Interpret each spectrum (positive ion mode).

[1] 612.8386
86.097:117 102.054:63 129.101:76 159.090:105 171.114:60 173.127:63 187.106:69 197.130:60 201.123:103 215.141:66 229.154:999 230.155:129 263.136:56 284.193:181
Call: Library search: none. No confident formula. Fragments with one fitting formula: 102.054 C4H8NO2+, 86.097 C5H12N+. Eluted at 4.0 min.

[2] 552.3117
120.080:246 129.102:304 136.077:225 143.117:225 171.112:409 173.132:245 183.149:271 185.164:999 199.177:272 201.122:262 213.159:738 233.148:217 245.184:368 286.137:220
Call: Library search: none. No confident formula. Fragments with one fitting formula: 173.132 C13H17+. Eluted at 3.6 min.

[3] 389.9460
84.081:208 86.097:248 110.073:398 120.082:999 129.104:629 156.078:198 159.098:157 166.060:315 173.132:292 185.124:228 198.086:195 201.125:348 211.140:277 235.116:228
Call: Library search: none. No confident formula. Fragments with one fitting formula: 173.132 C13H17+, 120.082 C8H10N+, 84.081 C5H10N+. Commonly read as 120.082 (phenylalanine immonium), 84.081 (lysine or pipecolate immonium), though other structures fit. Eluted at 3.5 min.

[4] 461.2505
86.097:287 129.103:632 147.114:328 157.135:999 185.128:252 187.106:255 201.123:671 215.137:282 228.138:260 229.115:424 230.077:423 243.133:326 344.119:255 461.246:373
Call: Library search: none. No confident formula. Fragments with one fitting formula: 129.103 C6H13N2O+, 86.097 C5H12N+. Commonly read as 86.097 (leucine or isoleucine immonium), though other structures fit. Eluted at 3.2 min.

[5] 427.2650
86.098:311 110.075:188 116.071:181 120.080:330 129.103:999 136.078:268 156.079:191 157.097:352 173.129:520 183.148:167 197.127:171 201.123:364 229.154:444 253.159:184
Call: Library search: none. No confident formula. Fragments with one fitting formula: 157.097 C7H13N2O2+, 129.103 C6H13N2O+, 120.080 C8H10N+, 116.071 C5H10NO2+. Commonly read as 120.080 (phenylalanine immonium), though other structures fit. Eluted at 3.5 min.

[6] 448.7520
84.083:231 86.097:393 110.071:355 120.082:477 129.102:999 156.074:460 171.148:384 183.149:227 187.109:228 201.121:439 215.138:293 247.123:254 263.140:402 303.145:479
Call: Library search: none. No confident formula. Fragments with one fitting formula: 129.102 C6H13N2O+, 110.071 C5H8N3+, 86.097 C5H12N+. Commonly read as 110.071 (histidine immonium), 86.097 (leucine or isoleucine immonium), though other structures fit. Eluted at 3.4 min.

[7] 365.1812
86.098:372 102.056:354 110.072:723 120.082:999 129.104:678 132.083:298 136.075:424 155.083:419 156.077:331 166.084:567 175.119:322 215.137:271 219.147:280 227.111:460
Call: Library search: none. No confident formula. Fragments with one fitting formula: 156.077 C6H10N3O2+. Eluted at 2.8 min.

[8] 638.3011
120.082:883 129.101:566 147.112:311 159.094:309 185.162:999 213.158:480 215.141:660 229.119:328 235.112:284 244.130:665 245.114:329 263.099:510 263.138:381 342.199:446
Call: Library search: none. No confident formula. Fragments with one fitting formula: 147.112 C6H15N2O2+. Eluted at 3.9 min.

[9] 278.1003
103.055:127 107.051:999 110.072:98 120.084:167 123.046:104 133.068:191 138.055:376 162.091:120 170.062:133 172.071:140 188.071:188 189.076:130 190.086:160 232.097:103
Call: Ion formula probably C14H16NO5+. This scan alone may not settle the call. Much of the strong signal is not assigned to this ion. Eluted at 3.3 min.

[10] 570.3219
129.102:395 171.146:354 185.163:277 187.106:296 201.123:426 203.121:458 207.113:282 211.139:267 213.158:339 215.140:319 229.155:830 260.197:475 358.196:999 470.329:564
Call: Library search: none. No confident formula. Eluted at 3.5 min.

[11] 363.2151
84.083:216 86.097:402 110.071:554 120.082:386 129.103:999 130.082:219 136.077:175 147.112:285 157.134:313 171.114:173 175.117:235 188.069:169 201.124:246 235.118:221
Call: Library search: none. No confident formula. Fragments with one fitting formula: 157.134 C8H17N2O+, 136.077 C8H10NO+, 129.103 C6H13N2O+, 110.071 C5H8N3+, 86.097 C5H12N+. Commonly read as 136.077 (tyrosine immonium), 110.071 (histidine immonium), 86.097 (leucine or isoleucine immonium), though other structures fit. Eluted at 3.0 min.

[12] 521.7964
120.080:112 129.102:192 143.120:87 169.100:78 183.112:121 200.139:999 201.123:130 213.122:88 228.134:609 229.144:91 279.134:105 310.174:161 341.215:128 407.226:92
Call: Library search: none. No confident formula. Fragments with one fitting formula: 120.080 C8H10N+. Eluted at 3.0 min.

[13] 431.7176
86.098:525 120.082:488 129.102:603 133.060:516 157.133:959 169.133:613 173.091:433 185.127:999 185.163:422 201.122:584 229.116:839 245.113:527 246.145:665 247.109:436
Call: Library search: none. No confident formula. Fragments with one fitting formula: 173.091 C7H13N2O3+. Eluted at 2.9 min.

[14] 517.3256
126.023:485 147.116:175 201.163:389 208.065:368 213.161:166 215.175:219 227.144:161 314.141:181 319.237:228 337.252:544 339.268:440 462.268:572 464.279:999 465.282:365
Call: Ion formula probably C26H49N2O6S+. Eluted at 5.2 min.

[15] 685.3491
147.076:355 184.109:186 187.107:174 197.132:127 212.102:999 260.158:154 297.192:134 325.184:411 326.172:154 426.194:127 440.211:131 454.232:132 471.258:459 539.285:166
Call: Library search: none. No confident formula. Fragments with one fitting formula: 147.076 C5H11N2O3+. Eluted at 2.8 min.

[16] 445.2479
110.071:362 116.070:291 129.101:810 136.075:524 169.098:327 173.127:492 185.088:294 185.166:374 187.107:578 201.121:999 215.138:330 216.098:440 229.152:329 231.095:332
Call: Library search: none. No confident formula. Fragments with one fitting formula: 110.071 C5H8N3+. Commonly read as 110.071 (histidine immonium), though other structures fit. Eluted at 2.9 min.

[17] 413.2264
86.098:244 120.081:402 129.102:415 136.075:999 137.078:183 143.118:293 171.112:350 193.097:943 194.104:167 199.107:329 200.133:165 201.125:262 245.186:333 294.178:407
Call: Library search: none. No confident formula. Fragments with one fitting formula: 120.081 C8H10N+. Commonly read as 120.081 (phenylalanine immonium), though other structures fit. Eluted at 3.8 min.

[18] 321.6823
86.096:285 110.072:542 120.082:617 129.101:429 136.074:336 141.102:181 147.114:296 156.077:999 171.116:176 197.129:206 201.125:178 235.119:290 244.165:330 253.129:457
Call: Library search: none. No confident formula. Fragments with one fitting formula: 86.096 C5H12N+. Commonly read as 86.096 (leucine or isoleucine immonium), though other structures fit. Eluted at 3.3 min.

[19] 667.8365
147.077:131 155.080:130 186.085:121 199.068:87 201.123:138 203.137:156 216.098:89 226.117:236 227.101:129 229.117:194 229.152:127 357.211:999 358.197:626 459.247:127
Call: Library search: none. No confident formula. Eluted at 3.7 min.

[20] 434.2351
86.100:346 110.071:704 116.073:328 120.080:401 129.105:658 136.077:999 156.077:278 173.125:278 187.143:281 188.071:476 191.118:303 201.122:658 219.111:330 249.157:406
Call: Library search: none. No confident formula. Fragments with one fitting formula: 136.077 C8H10NO+. Commonly read as 136.077 (tyrosine immonium), though other structures fit. Eluted at 3.4 min.

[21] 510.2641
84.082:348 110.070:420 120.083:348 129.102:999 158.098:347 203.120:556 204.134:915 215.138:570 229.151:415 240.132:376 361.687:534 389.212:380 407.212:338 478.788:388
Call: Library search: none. No confident formula. Fragments with one fitting formula: 84.082 C5H10N+. Commonly read as 84.082 (lysine or pipecolate immonium), though other structures fit. Eluted at 4.1 min.

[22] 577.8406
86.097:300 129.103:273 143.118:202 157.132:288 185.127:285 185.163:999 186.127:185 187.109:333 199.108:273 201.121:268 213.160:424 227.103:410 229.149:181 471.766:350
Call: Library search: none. No confident formula. Fragments with one fitting formula: 129.103 C6H13N2O+, 86.097 C5H12N+. Commonly read as 86.097 (leucine or isoleucine immonium), though other structures fit. Eluted at 3.7 min.

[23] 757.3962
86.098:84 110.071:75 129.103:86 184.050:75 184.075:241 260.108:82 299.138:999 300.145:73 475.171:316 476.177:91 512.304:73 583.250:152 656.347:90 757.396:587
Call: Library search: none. No confident formula. Fragments with one fitting formula: 129.103 C6H13N2O+, 110.071 C5H8N3+. Eluted at 5.7 min.

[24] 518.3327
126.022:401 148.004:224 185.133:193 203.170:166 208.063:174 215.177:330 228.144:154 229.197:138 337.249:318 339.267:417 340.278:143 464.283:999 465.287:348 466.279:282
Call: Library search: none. No confident formula. Eluted at 5.5 min.

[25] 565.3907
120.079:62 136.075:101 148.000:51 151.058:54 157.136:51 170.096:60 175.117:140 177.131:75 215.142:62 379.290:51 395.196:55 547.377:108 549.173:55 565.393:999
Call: Composition C30H53N4O6+; not identified further. This scan alone may not settle the call. Eluted at 4.6 min.

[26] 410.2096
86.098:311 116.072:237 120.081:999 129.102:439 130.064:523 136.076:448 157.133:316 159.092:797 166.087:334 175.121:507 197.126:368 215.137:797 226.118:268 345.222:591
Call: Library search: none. No confident formula. Fragments with one fitting formula: 166.087 C9H12NO2+, 159.092 C10H11N2+, 136.076 C8H10NO+, 129.102 C6H13N2O+, 120.081 C8H10N+. Commonly read as 159.092 (tryptophan immonium), 136.076 (tyrosine immonium), 120.081 (phenylalanine immonium), though other structures fit. Eluted at 3.6 min.

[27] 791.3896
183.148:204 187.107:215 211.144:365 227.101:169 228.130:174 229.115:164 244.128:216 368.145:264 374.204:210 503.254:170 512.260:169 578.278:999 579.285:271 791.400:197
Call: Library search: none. No confident formula. Eluted at 3.4 min.

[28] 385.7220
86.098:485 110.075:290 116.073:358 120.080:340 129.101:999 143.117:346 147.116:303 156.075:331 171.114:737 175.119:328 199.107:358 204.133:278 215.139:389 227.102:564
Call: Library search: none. No confident formula. Fragments with one fitting formula: 120.080 C8H10N+. Commonly read as 120.080 (phenylalanine immonium), though other structures fit. Eluted at 3.0 min.

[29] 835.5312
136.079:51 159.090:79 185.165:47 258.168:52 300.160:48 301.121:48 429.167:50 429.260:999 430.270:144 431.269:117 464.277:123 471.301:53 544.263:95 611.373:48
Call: Ion formula probably C48H76NaO10+. Estimated probability 0.78. Eluted at 5.3 min.
Peaks: 429.260: C24H38NaO5+

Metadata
Organism: Mus musculus
Acquired on: maXis 4G
Treatment: vehicle
Material: duodenum
Extract: methanol-water (7:3)
Study: Bile acids gavage experiment
